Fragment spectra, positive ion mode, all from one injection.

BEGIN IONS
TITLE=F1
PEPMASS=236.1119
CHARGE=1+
54.9667 4
57.0341 8 C3H5O+ loss of C6H13NO5
59.0499 5 C3H7O+ loss of C6H11NO5
67.9339 6
74.0972 6
86.0970 6
87.0443 6 C4H7O2+ loss of C5H11NO4
89.0598 9 C4H9O2+ loss of C5H9NO4
101.0599 47 C5H9O2+ loss of C4H9NO4
107.0854 5 C8H11+ loss of CH7NO6
133.1016 5
155.1066 11
159.0647 100 C7H11O4+ loss of C2H7NO2
218.1114 9
END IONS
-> Likely triacetin, CC(=O)OCC(COC(C)=O)OC(C)=O (C9H14O6, [M+NH4]+). Class: Carboxylic acids and derivatives. (p = 0.72). RT 472 s.
Candidates for C9H14O6 [M+NH4]+, with the chance of each: triacetin, CC(=O)OCC(COC(C)=O)OC(C)=O (72%); 1,1-diacetyloxypropan-2-yl acetate, CC(=O)OC(C)C(OC(C)=O)OC(C)=O (6%); not listed (22%)

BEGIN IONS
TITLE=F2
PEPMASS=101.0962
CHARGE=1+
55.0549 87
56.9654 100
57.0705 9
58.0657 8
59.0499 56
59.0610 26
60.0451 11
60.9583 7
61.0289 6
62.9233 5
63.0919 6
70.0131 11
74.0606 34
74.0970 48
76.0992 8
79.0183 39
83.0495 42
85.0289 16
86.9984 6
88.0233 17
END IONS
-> Tentative composition C6H13O+. This scan alone may not settle the call. Some main peaks are unassigned, so the spectrum may be mixed. RT 480 s.

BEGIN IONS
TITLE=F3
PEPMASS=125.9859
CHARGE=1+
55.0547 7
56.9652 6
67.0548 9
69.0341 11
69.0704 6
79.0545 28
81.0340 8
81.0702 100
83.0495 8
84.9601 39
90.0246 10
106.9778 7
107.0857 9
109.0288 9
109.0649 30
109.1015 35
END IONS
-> No confident formula. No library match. RT 478 s.

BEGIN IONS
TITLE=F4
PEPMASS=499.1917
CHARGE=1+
59.0900 4
107.0491 41 C7H7O+
108.0520 8
137.0591 4 C8H9O2+
181.0492 83 C9H9O4+
187.1115 7 C13H15O+
236.8707 4
328.8531 5
380.3627 4
499.1923 100 C25H32NaO9+ precursor
END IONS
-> Tentative composition C25H32NaO9+. (p = 0.50). RT 474 s.
Candidates for C25H32O9 [M+Na]+, with the chance of each: O=C(CCc1ccc(O)cc1)CC(CCc1ccc(O)cc1)OC1OC(CO)C(O)C(O)C1O (24%); not listed (76%)

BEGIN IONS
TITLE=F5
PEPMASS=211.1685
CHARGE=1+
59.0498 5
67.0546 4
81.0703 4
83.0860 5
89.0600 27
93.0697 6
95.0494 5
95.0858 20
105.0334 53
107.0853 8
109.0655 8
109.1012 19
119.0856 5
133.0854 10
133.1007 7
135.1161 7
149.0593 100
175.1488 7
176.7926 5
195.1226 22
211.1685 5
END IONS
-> Ion C13H23O2+, likely [M+H]+ of C13H22O2; structure open. Some main peaks are unassigned, so the spectrum may be mixed. RT 475 s.

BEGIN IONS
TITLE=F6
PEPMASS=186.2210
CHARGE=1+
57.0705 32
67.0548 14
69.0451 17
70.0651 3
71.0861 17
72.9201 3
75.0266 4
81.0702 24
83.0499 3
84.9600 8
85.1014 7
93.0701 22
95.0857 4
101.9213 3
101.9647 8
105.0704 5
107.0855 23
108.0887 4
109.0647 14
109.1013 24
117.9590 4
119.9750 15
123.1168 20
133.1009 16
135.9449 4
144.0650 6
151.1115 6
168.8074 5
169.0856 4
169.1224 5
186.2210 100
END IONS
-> Ion formula C12H28N+; adduct and structure open. RT 480 s.

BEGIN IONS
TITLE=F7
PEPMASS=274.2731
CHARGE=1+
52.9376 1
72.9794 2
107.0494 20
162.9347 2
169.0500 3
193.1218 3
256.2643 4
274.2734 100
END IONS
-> Ion formula C16H36NO2+; adduct and structure open. RT 479 s.

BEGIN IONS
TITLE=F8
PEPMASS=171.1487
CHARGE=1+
55.0548 5 C4H7+ loss of C5H12N2O
57.0705 5 C4H9+ loss of C5H10N2O
67.0547 4 C5H7+ loss of C4H12N2O
69.0704 29 C5H9+ loss of C4H10N2O
71.0860 3 C5H11+ loss of C4H8N2O
72.0449 34 C3H6NO+ loss of C6H13N
72.9376 4
81.0702 5 C6H9+ loss of C3H10N2O
83.0857 18 C6H11+ loss of C3H8N2O
84.9604 3
88.9529 3
89.0712 57 C3H9N2O+ loss of C6H10
89.9404 5
93.0702 15 C7H9+ loss of C2H10N2O
95.0492 3
95.0860 11 C7H11+ loss of C2H8N2O
97.0650 4 C6H9O+ loss of C3H10N2
97.1015 3 C7H13+ loss of C2H6N2O
107.0853 21 C8H11+ loss of CH8N2O
107.9506 5
109.1015 15 C8H13+ loss of CH6N2O
111.0444 3
111.0807 18 C7H11O+ loss of C2H8N2
115.0754 3
120.0231 3
125.0959 19 C8H13O+ loss of CH6N2
125.1328 4
130.0076 23
130.9660 38
135.0802 4
135.1172 11
148.0180 3
148.9771 14
153.0905 19
153.1271 11
171.1490 100 C9H19N2O+ precursor
END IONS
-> [M+H]+ of C9H18N2O; a weak lead is 3-Cyclohexyl-1,1-dimethylurea, CN(C)C(=O)NC1CCCCC1 or something close to it. (p = 0.53). RT 480 s.
Candidates for C9H18N2O [M+H]+, with the chance of each: 3-Cyclohexyl-1,1-dimethylurea, CN(C)C(=O)NC1CCCCC1 (40%); not listed (60%)

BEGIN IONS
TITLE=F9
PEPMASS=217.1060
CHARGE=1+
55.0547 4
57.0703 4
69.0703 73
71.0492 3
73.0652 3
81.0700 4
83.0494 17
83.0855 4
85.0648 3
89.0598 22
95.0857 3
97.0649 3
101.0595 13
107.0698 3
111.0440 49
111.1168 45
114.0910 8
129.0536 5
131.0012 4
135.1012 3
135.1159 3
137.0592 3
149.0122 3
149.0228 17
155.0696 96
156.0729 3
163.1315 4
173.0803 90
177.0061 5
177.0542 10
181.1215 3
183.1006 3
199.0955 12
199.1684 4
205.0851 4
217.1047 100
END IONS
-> Losses from the precursor: H2O to 199.0955. Formula candidates: C10H17O5+ 0.84; C9H14N4NaO+ 0.16. The first would be C10H16O5 as [M+H]+. If C10H17O5+: assigned ions: 199.0955 C10H15O4+, 173.0803 C8H13O4+, 155.0696 C8H11O3+, 129.0536 C6H9O3+, 111.1168 C8H15+, 111.0440 C6H7O2+, 101.0595 C5H9O2+, 89.0598 C4H9O2+, 83.0494 C5H7O+, 69.0703 C5H9+. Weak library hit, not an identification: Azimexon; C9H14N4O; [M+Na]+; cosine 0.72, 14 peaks. RT 481 s.

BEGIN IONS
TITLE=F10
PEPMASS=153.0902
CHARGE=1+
57.0341 5 C3H5O+ loss of C6H8O
59.0498 26 C3H7O+ loss of C6H6O
65.0389 6 C5H5+ loss of C4H8O2
67.0548 6 C5H7+ loss of C4H6O2
69.0340 33 C4H5O+ loss of C5H8O
70.9421 6
71.0496 5 C4H7O+ loss of C5H6O
73.0653 100 C4H9O+ loss of C5H4O
74.0685 19
79.0545 6 C6H7+ loss of C3H6O2
81.0701 7 C6H9+ loss of C3H4O2
83.0494 6 C5H7O+ loss of C4H6O
89.0600 54
90.0632 7
93.0337 6 C6H5O+ loss of C3H8O
93.0701 34 C7H9+ loss of C2H4O2
95.0493 20 C6H7O+ loss of C3H6O
95.0857 18 C7H11+ loss of C2H2O2
97.0650 12 C6H9O+ loss of C3H4O
99.0441 5 C5H7O2+ loss of C4H6
107.0854 26 C8H11+ loss of CH2O2
109.0648 6 C7H9O+ loss of C2H4O
109.1013 15 C8H13+ loss of CO2
111.0440 38 C6H7O2+ loss of C3H6
111.0805 18 C7H11O+ loss of C2H2O
111.9683 24
113.9636 4
117.0910 7
125.0592 25 C7H9O2+ loss of C2H4
125.0956 7 C8H13O+ loss of CO
135.0438 7
135.0802 18 C9H11O+ loss of H2O
135.1010 27
135.1164 16
136.1051 11
153.0904 37 C9H13O2+ precursor
END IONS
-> Ion C9H13O2+, likely [M+H]+ of C9H12O2; structure open. (p = 0.76). RT 481 s.

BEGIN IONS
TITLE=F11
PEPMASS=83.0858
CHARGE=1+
55.0550 100 C4H7+ loss of C2H4
74.0976 36
END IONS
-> Ion formula C6H11+; adduct and structure open. This scan alone may not settle the call. (p = 0.98). RT 478 s.
Candidates for C6H12O [M+H-H2O]+, with the chance of each: 3-Hexen-1-ol, CCC=CCCO (33%); 1-hexen-3-ol, C=CC(O)CCC (7%); Cyclohexanol, OC1CCCCC1 (6%); not listed (54%)

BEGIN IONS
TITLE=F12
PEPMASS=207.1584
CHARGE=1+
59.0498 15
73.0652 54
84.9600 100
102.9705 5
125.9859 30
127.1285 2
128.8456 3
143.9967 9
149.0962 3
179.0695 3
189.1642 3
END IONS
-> Ion C10H23O4+, likely [M+H]+ of C10H22O4; structure open. Some main peaks are unassigned, so the spectrum may be mixed. RT 476 s.

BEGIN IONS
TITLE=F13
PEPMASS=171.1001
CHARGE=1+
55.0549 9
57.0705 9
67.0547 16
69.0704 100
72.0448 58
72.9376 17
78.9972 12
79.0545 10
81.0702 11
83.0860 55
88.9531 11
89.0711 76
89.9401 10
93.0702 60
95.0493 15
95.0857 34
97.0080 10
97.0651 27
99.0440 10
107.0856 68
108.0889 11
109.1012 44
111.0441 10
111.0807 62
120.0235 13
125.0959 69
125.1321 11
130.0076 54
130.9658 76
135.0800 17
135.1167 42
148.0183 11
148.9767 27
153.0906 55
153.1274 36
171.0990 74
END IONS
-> Losses from the precursor: H2O to 153.0906, 2 H2O to 135.0800, CH2O2 to 125.0959, CH2O2 + H2O to 107.0856. By mass alone: 111.0807 C7H11O+, 109.1012 C8H13+, 107.0856 C8H11+, 97.0651 C6H9O+, 95.0857 C7H11+, 95.0493 C6H7O+, 93.0702 C7H9+, 83.0860 C6H11+, 81.0702 C6H9+, 79.0545 C6H7+, 69.0704 C5H9+, 67.0547 C5H7+, 57.0705 C4H9+. No confident formula. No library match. RT 477 s.

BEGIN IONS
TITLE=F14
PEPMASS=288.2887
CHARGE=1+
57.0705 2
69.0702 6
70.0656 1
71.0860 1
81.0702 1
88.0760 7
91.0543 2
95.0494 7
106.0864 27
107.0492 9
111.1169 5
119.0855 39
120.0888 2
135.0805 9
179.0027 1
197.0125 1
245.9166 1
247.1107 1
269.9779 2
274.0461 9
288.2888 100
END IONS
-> Ion formula C17H38NO2+; adduct and structure open. RT 480 s.

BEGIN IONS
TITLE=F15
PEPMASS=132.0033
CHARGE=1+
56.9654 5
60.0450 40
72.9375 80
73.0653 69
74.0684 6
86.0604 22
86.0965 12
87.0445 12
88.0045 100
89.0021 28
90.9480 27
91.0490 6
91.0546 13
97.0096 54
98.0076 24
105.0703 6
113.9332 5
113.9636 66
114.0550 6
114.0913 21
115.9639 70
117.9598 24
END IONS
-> No confident formula. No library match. RT 480 s.

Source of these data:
Listed for the study as a whole: Bacteria, Fungi
MS platform: Q Exactive Plus
Study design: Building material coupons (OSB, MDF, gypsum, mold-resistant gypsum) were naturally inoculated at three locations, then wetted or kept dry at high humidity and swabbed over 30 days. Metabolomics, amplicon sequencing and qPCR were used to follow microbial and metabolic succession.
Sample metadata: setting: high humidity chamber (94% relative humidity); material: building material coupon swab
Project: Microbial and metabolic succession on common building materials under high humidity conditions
